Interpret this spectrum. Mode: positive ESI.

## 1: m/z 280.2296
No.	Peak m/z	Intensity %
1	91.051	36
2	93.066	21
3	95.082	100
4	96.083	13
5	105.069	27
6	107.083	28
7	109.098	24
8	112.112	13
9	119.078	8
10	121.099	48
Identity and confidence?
Best ion formula, uncertain: C17H30NO2+. Much of the strong signal is not assigned to this ion. RT = 17.5 min

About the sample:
Species: Streptomyces
Mass spectrometer: micrOTOF-Q II
Medium: A1 liquid medium
Method: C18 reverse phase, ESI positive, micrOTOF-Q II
Extract: ethyl acetate
Setting: deep sea
Material: bacterial culture extract
Insecticidal activity class: C
Dataset: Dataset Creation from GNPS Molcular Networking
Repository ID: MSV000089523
